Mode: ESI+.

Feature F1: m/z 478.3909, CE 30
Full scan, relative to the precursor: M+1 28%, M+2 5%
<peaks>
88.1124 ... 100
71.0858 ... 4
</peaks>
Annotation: Tentative composition C29H52NO4+. RT = 5.3 min.
Assigned peaks: 88.1124 = C5H14N+

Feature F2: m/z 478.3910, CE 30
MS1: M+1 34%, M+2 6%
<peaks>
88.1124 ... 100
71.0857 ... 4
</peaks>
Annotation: Tentative composition C29H52NO4+. RT = 5.3 min.
Assigned peaks: 88.1124 = C5H14N+

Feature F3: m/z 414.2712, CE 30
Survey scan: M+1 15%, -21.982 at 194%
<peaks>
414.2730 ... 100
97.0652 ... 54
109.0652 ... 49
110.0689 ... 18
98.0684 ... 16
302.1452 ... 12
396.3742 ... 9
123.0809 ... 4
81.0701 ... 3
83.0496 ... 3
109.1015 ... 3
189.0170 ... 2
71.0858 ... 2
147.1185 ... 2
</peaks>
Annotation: Tentative composition C18H40NO9+. The call may need more than this one scan. RT = 5.2 min.
Assigned peaks: 71.0858 = C5H11+; 81.0701 = C6H9+; 83.0496 = C5H7O+; 97.0652 = C6H9O+; 109.0652 = C7H9O+; 109.1015 = C8H13+; 123.0809 = C8H11O+; 302.1452 = C10H24NO9+ (C8H16 lost); 414.2730 = precursor

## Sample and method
Organism or sample type: Homo sapiens
MS platform: Thermo Q Exactive Plus Orbitrap
Material: jejunum lumen supernatant
Method: CSH, positive mode
Time: time point 16
Sample: factor: Time point 16
Dataset: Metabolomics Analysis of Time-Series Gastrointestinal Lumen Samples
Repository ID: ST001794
